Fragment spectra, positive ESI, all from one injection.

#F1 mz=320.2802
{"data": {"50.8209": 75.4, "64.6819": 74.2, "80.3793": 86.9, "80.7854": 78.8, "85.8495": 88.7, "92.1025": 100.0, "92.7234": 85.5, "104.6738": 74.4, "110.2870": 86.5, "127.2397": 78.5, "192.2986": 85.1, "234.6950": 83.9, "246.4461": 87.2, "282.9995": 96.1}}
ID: Tentative composition C17H38NO4+. Another ion of the same compound would help confirm this. Some main peaks are unassigned, so the spectrum may be mixed. Observed at 1.6 min. CE 30.

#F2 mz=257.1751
{"data": {"67.0549": [29.0, "C5H7+"], "69.0706": [15.9, "C5H9+"], "71.0501": [19.9, "C4H7O+"], "73.9614": 18.9, "81.0706": [70.4, "C6H9+"], "83.0859": [18.5, "C6H11+"], "85.0656": [22.3, "C5H9O+"], "91.0550": [16.6, "C7H7+"], "92.0998": 17.0, "92.1048": 38.8, "95.0861": [100.0, "C7H11+"], "137.1331": [18.4, "C10H17+"], "147.1169": [37.1, "C11H15+"], "257.1725": 37.6}}
ID: Tentative composition C14H25O4+. Observed at 1.6 min. CE 30.

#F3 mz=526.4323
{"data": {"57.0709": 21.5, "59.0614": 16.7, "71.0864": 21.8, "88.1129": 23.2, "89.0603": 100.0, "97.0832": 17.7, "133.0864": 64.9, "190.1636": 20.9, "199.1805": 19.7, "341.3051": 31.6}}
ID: Fragments with one fitting formula: 89.0603 C4H9O2+, 88.1129 C5H14N+, 71.0864 C5H11+, 59.0614 C2H7N2+, 57.0709 C4H9+. Commonly read as 89.0603 (polyethylene glycol unit), though other structures fit. Formula: undetermined. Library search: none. Observed at 1.6 min. CE 30.

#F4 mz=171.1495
{"data": {"57.0342": [7.0, "C3H5O+"], "63.9810": 5.7, "69.0706": [8.5, "C5H9+"], "72.0452": [44.6, "C3H6NO+ (C6H13N lost)"], "77.8723": 5.1, "79.0546": [6.7, "C6H7+ (C3H12N2O lost)"], "82.0536": 5.1, "83.0862": [19.0, "C6H11+ (C3H8N2O lost)"], "89.0716": [74.9, "C3H9N2O+ (C6H10 lost)"], "92.1037": 10.4, "107.0859": [13.5, "C8H11+ (CH8N2O lost)"], "111.0808": [24.4, "C7H11O+ (C2H8N2 lost)"], "127.0956": 6.8, "135.0816": 7.4, "171.1495": [100.0, "C9H19N2O+ precursor"]}}
ID: Tentatively 3-Cyclohexyl-1,1-dimethylurea, CN(C)C(=O)NC1CCCCC1 (C9H18N2O, [M+H]+). The spectrum may be mixed. Observed at 1.6 min. CE 30.
Ranked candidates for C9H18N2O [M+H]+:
- 0.62 3-Cyclohexyl-1,1-dimethylurea, CN(C)C(=O)NC1CCCCC1
- 0.38 none of these

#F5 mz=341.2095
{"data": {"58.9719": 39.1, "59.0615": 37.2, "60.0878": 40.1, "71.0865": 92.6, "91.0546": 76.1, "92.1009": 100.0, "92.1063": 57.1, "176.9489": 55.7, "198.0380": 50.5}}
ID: Ion formula C17H34KO4+; adduct and structure open. Another ion of the same compound would help confirm this. Some main peaks are unassigned, so the spectrum may be mixed. The spectrum may be mixed. Observed at 1.6 min. CE 30.

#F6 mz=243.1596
{"data": {"55.0549": [21.5, "C4H7+"], "67.0551": [38.6, "C5H7+"], "70.0410": 15.4, "81.0706": [100.0, "C6H9+"], "85.0656": [19.6, "C5H9O+"], "92.1044": 20.8, "101.9233": 18.0, "109.1016": [21.9, "C8H13+"], "123.1166": [36.4, "C9H15+"], "151.1118": [25.9, "C10H15O+ (C3H8O3 lost)"], "155.8834": 18.8, "243.1591": [35.1, "C13H23O4+ precursor"]}}
ID: Tentative composition C13H23O4+. Likely class: Glycerolipids. Observed at 1.7 min. CE 30.

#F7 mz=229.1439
{"data": {"57.0344": [17.3, "C3H5O+"], "67.0552": [46.7, "C5H7+"], "92.1014": 18.6, "109.1018": [100.0, "C8H13+"], "123.1169": [23.9, "C9H15+"], "137.8587": 14.5, "204.2545": 12.5, "229.1435": [32.8, "C12H21O4+ precursor"]}}
ID: Ion C12H21O4+, likely [M+H]+ of C12H20O4; structure open. Observed at 1.7 min. CE 30.

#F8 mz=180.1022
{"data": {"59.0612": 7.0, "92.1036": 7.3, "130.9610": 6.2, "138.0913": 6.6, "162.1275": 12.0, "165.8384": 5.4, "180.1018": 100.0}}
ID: Tentative composition C10H14NO2+. Observed at 1.7 min. CE 30.

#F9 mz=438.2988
{"data": {"84.0813": [10.1, "C5H10N+"], "85.1017": [9.6, "C6H13+"], "89.0602": 36.7, "92.0992": 8.7, "92.1047": 15.2, "94.0746": 9.1, "124.8866": 8.6, "133.0860": 19.3, "216.8761": 10.9, "258.8150": 10.0, "266.2843": [100.0, "C18H36N+"], "284.2943": 51.0, "364.2597": 13.2, "438.2991": [12.9, "C21H45NO6P+ precursor"]}}
ID: Likely the lipid LPE O-16:1 (C21H44NO6P, [M+H]+). This scan alone may not settle the call. Observed at 1.7 min. CE 30.

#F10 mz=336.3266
{"data": {"55.0550": [35.2, "C4H7+"], "57.0706": [36.3, "C4H9+"], "69.0705": [66.7, "C5H9+"], "83.0863": [68.4, "C6H11+"], "91.1058": 46.1, "92.1039": 57.9, "95.0860": [100.0, "C7H11+"], "97.1013": [54.5, "C7H13+"], "168.1396": [38.2, "C10H18NO+"], "232.2842": 45.9, "301.2916": [40.1, "C22H37+ (H2O + NH3 lost)"], "319.2994": 40.7}}
ID: Tentative composition C22H42NO+. Observed at 1.7 min. CE 30.

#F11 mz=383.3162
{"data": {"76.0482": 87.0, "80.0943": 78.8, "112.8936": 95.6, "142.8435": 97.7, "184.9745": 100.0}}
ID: Tentative composition C23H43O4+. Another ion of the same compound would help confirm this. Some main peaks are unassigned, so the spectrum may be mixed. The spectrum may be mixed. Observed at 1.7 min. CE 30.

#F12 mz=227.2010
{"data": {"59.0515": 32.7, "69.0707": [54.3, "C5H9+"], "90.9868": 39.6, "95.0862": [67.6, "C7H11+"], "107.0864": [41.3, "C8H11+"], "116.1479": 37.5, "121.1015": [54.9, "C9H13+"], "123.0809": [100.0, "C8H11O+"], "127.1121": [42.8, "C8H15O+"]}}
ID: Tentative composition C14H27O2+. The spectrum may be mixed. Observed at 1.7 min. CE 30.
Ranked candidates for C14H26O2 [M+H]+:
- 0.27 9E-Dodecenyl acetate, CCC=CCCCCCCCCOC(C)=O
- 0.07 3-(2,4-dimethylheptyl)-5-methyloxolan-2-one, CCCC(C)CC(C)CC1CC(C)OC1=O
- 0.66 none of these

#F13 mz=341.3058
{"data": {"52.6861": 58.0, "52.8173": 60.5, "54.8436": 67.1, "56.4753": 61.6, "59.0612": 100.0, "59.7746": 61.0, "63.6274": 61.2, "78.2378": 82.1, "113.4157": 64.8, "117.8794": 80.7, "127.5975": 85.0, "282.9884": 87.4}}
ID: Tentative composition C21H41O3+. This scan alone may not settle the call. Some main peaks are unassigned, so the spectrum may be mixed. The spectrum may be mixed. Observed at 1.7 min. CE 30.

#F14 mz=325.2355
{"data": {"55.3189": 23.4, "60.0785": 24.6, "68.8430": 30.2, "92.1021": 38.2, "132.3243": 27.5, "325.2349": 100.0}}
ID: Ion formula C17H34NaO4+; adduct and structure open. Another ion of the same compound would help confirm this. Some main peaks are unassigned, so the spectrum may be mixed. Observed at 1.7 min. CE 30.

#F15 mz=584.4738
{"data": {"59.0614": 22.2, "65.9803": 15.4, "71.0862": [20.8, "C5H11+"], "88.1125": 23.6, "89.0604": [100.0, "C4H9O2+"], "92.1039": 59.4, "114.0530": 18.4, "133.0862": [55.7, "C6H13O3+"], "135.0643": 17.6, "245.9969": 20.6, "289.3377": 21.9}}
ID: Tentative composition C30H66NO9+. Observed at 1.8 min. CE 30.

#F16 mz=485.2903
{"data": {"59.0614": 58.8, "133.1016": [100.0, "C10H13+"], "235.8101": 14.1, "361.6892": 12.8}}
ID: [M+H]+ of C29H40O6, probably CCCc1ccc(C2OC(C(O)CO)C3OC(c4ccc(CCC)cc4)OC(CCC)C3O2)cc1. Observed at 1.8 min. CE 30.
Ranked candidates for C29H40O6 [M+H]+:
- 0.81 CCCc1ccc(C2OC(C(O)CO)C3OC(c4ccc(CCC)cc4)OC(CCC)C3O2)cc1
- 0.19 none of these

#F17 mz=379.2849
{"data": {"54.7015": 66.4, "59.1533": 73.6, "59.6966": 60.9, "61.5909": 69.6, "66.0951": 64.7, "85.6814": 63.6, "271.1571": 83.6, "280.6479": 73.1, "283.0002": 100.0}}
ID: Tentative composition C23H39O4+. Some main peaks are unassigned, so the spectrum may be mixed. Observed at 1.8 min. CE 30.

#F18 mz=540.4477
{"data": {"51.0074": [12.2, "H3O3+"], "57.0706": [16.6, "C4H9+"], "69.0707": [12.7, "C5H9+"], "71.0864": [21.7, "C5H11+"], "89.0605": 100.0, "92.1030": 22.1, "133.0861": 46.3, "183.9837": 14.5, "314.3491": 15.3}}
ID: Ion C28H62NO8+, likely [M+NH4]+ of C28H58O8; structure open. Likely class: Organooxygen compounds. Observed at 1.8 min. CE 30.
Ranked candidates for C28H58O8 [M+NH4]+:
- 0.49 CCCCCCCCCCCCCCOCCOCCOCCOCCOCCOCCOCCO
- 0.51 none of these

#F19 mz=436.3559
{"data": {"60.0818": [12.1, "C3H10N+"], "86.0971": [60.3, "C5H12N+"], "92.1048": 17.2, "99.9087": 8.2, "124.9999": [51.7, "C2H6O4P+"], "135.0806": [27.8, "C9H11O+"], "184.0739": [39.6, "C5H15NO4P+"], "209.1172": 29.2, "245.9078": 7.8, "436.3553": [100.0, "C23H51NO4P+ precursor"]}}
ID: [M+H]+ of C23H50NO4P; a weak lead is 2-[hydroxy(octadecoxy)phosphoryl]oxyethyl-trimethylazanium, CCCCCCCCCCCCCCCCCCOP(=O)([O-])OCC[N+](C)(C)C or something close to it. Likely class: Organonitrogen compounds. Observed at 1.8 min. CE 30.
Ranked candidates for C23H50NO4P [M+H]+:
- 0.56 2-[hydroxy(octadecoxy)phosphoryl]oxyethyl-trimethylazanium, CCCCCCCCCCCCCCCCCCOP(=O)([O-])OCC[N+](C)(C)C
- 0.44 none of these

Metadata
Organism or sample type: Homo sapiens
Instrument: Thermo Q Exactive Orbitrap
Sample: method: positive ion mode, C18 reversed phase; extract: methanol; strain: A375; material: melanoma cells; chromatography: Reversed phase; Phenomenex Kinetex C18 (30 x 2.1mm,1.7 um)
Dataset: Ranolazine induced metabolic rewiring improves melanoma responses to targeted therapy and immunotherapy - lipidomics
